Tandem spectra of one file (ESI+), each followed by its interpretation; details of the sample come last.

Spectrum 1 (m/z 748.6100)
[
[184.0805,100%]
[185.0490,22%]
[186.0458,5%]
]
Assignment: Tentative composition C42H85NO7P+. The selected precursor is its M+2 isotope peak. Elutes at 21.5 min.

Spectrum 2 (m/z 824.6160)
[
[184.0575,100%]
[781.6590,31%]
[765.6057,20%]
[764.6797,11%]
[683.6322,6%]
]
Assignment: Tentative composition C47H87NO8P+. This scan alone may not settle the call. Elutes at 21.6 min.

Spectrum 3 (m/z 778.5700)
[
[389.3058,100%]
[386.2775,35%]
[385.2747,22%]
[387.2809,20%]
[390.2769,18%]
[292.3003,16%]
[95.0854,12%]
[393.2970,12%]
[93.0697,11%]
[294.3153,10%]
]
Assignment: Tentative composition C45H81NO7P+. This scan alone may not settle the call. Estimated probability 0.67. Elutes at 21.6 min.
Assigned peaks: 93.0697 C7H9+; 95.0854 C7H11+; 292.3003 C20H38N+; 294.3153 C20H40N+; 385.2747 C25H37O3+; 389.3058 C25H41O3+; 390.2769 C20H41NO4P+

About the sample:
Sample origin: Homo sapiens
Instrument: LTQ Velos ETD
Preparation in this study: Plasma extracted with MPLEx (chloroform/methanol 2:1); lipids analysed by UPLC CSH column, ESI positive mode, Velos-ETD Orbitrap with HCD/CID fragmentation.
Method: LC-MS/MS lipidomics, positive mode
Material: blood plasma
Data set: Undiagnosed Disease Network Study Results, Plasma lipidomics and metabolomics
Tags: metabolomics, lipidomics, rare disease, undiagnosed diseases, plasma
